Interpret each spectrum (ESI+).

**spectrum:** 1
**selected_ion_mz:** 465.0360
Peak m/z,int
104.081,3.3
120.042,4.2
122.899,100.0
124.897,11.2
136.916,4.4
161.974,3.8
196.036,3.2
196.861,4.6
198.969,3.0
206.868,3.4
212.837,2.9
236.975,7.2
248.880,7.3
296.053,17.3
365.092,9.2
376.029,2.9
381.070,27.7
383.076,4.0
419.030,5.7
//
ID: Reads as inorganic or metal-containing ion. Confidence 0.80. tR 0.3 min.

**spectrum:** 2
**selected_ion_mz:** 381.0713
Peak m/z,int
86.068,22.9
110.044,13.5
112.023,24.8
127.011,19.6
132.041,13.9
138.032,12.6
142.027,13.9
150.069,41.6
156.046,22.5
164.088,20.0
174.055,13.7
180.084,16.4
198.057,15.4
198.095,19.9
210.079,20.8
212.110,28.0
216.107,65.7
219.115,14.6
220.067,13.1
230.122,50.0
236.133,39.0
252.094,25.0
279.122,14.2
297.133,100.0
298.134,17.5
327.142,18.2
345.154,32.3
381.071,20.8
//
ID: Reads as inorganic or metal-containing ion. A better scan would help confirm this. Confidence 0.78. tR 0.3 min.

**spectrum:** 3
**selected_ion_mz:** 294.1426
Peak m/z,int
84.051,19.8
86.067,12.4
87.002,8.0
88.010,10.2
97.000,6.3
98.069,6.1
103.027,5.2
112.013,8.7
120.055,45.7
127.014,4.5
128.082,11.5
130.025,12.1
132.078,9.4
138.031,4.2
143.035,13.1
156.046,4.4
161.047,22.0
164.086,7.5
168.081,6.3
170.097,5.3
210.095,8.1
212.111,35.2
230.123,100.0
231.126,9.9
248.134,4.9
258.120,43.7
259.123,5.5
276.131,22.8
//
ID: Precursor loses H2O to 276.131. By mass alone: 120.055 C6H6N3+. tR 0.4 min.

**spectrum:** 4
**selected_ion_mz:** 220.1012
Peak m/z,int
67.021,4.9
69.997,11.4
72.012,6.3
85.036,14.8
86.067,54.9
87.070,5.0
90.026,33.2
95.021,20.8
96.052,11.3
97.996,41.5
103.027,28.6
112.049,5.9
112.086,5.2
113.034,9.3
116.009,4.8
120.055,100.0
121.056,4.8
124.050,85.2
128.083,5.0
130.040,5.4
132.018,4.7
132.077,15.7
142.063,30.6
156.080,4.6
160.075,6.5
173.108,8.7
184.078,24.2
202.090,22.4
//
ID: Precursor loses H2O to 202.090. tR 0.6 min.

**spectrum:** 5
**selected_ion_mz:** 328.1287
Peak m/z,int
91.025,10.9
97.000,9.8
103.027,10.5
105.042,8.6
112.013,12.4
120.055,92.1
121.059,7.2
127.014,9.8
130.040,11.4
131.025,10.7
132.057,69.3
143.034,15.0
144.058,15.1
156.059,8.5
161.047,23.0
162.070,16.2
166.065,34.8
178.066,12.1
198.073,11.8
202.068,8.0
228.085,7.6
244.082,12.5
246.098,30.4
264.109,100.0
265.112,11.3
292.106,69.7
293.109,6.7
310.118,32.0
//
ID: Precursor loses H2O to 310.118, 2 H2O to 292.106. By mass alone: 120.055 C6H6N3+. tR 0.6 min.

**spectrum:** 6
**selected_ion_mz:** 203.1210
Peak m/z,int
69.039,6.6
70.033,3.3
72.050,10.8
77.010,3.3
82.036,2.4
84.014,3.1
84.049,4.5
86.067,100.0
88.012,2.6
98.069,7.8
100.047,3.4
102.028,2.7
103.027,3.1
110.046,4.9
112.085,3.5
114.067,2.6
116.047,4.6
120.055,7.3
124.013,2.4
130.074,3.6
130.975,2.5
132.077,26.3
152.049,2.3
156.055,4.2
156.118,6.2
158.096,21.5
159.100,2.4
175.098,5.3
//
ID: No annotation. tR 0.6 min.

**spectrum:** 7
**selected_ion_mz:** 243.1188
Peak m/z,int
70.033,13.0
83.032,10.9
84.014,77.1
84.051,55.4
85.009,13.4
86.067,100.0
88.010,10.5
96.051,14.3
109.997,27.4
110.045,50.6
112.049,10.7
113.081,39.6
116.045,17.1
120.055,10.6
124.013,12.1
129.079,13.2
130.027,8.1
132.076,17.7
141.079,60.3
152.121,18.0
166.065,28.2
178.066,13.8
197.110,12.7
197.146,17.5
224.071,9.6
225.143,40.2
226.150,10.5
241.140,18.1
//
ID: Not annotated. tR 0.7 min.

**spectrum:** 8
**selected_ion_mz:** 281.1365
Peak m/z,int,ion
70.033,1.4,
72.049,4.1,
74.029,1.9,
84.014,1.4,
84.051,1.6,
86.067,1.9,
91.025,24.3,
92.028,1.6,
103.027,1.4,
107.022,1.8,
113.081,6.4,
116.044,4.8,
118.039,2.3,
119.023,23.2,
120.026,2.0,
120.055,4.6,C6H6N3+ (loss of C5H11N3O3)
123.053,5.2,
136.052,100.0,
137.055,7.1,
141.079,11.8,
147.021,1.6,
152.086,1.4,
165.034,2.9,
169.113,9.0,
175.067,2.8,
182.041,1.6,
200.052,2.9,
215.122,9.9,
//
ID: Tentative composition C11H17N6O3+. Confidence 0.65. tR 0.7 min.

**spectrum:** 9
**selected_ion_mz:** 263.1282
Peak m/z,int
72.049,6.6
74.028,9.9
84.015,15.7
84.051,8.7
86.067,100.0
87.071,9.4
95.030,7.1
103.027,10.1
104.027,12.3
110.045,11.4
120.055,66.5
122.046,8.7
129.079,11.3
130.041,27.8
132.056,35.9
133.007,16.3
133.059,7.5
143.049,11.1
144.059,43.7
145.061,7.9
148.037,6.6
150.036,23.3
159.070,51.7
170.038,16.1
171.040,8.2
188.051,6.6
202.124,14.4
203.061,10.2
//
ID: No annotation. tR 1.1 min.

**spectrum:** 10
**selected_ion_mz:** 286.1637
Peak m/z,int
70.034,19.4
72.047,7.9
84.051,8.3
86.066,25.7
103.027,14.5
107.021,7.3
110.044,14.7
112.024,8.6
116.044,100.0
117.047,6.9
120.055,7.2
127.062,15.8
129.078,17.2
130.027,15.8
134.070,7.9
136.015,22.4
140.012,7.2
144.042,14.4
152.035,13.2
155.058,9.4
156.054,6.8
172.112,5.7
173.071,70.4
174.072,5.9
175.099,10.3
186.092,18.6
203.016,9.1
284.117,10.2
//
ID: By mass alone: 172.112 C12H14N+, 134.070 C7H8N3+. tR 1.3 min.

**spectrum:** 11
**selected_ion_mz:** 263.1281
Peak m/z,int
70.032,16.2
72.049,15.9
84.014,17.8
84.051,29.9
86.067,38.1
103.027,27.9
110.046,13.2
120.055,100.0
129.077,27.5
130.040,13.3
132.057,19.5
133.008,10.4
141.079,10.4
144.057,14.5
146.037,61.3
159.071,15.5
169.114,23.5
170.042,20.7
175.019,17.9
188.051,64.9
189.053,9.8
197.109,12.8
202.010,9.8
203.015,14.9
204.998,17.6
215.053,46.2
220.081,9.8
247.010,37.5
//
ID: Tentative composition C15H19O4+. Much of the strong signal is not assigned to this ion. tR 1.4 min.

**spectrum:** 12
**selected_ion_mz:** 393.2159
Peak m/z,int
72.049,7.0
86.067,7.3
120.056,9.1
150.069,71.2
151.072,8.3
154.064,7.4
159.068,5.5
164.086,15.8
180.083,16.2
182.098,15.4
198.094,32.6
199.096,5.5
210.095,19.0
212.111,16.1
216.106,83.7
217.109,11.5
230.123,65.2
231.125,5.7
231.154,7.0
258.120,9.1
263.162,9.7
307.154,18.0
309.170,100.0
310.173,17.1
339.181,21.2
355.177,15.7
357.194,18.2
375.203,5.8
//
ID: Precursor loses 2 H2O to 357.194. By mass alone: 120.056 C6H6N3+. tR 1.5 min.

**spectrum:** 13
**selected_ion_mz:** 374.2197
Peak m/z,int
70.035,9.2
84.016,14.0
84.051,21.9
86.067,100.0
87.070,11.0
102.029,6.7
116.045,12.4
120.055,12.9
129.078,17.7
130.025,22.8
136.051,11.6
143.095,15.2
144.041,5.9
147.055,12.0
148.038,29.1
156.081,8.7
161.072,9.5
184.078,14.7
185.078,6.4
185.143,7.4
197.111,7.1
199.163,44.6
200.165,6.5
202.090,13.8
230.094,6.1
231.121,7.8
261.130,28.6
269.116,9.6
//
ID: By mass alone: 156.081 C11H10N+, 120.055 C6H6N3+. tR 1.6 min.

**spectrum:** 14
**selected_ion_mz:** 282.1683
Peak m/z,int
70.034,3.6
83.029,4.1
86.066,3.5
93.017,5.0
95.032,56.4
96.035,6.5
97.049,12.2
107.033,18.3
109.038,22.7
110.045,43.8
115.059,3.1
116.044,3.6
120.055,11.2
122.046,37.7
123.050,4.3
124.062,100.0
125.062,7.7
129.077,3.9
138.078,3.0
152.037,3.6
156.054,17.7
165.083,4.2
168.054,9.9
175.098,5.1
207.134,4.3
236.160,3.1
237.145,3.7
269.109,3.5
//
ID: By mass alone: 120.055 C6H6N3+, 107.033 C3H7O4+. tR 1.6 min.

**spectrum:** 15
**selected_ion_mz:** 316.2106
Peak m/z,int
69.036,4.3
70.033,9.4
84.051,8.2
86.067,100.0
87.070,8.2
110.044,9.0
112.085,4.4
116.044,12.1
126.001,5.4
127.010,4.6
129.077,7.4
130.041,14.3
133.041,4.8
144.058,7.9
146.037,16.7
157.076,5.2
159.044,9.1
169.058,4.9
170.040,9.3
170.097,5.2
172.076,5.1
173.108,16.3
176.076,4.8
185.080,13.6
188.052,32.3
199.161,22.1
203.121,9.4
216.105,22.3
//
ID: By mass alone: 170.097 C12H12N+. tR 1.6 min.

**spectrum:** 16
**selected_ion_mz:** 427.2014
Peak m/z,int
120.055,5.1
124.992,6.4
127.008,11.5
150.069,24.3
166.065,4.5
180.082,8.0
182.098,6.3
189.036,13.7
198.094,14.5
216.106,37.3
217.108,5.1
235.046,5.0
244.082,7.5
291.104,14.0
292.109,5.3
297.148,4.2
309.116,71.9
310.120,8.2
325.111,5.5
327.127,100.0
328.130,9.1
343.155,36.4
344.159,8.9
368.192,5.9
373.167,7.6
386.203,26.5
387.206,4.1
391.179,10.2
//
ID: Precursor loses 2 H2O to 391.179. By mass alone: 120.055 C6H6N3+. tR 2.0 min.

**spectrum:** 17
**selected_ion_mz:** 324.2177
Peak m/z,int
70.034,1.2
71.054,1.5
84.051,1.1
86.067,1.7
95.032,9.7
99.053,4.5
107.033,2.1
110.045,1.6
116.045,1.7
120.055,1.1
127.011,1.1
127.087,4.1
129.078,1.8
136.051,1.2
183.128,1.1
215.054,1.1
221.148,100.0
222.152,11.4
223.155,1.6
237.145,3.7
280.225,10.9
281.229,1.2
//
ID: Tentative composition C18H30NO4+. A better scan would help confirm this. Much of the strong signal is not assigned to this ion. tR 2.3 min.

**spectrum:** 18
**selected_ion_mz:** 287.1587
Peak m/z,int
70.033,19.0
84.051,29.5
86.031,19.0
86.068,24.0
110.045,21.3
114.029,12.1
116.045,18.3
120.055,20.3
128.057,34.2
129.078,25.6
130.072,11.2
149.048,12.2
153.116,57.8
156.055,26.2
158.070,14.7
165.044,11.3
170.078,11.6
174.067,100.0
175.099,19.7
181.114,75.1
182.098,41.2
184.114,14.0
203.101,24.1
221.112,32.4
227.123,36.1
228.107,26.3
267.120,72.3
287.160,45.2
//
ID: By mass alone: 120.055 C6H6N3+. tR 2.5 min.

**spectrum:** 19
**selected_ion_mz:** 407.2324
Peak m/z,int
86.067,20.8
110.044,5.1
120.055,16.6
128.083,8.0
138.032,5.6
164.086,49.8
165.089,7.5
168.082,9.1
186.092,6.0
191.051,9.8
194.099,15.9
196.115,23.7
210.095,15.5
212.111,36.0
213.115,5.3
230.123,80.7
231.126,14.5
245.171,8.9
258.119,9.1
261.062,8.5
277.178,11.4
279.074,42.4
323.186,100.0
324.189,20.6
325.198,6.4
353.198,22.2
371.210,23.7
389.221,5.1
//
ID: Precursor loses 2 H2O to 371.210. By mass alone: 120.055 C6H6N3+. tR 2.6 min.

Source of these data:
Sample origin: Cortinarius croceus
MS platform: impact HD
Sample metadata: material: mushroom fruiting body tissue; extract: methanol; setting: wild collected, mushroom festival, rural
Dataset: Mount Pisgah Mushrooms 2019 Samples
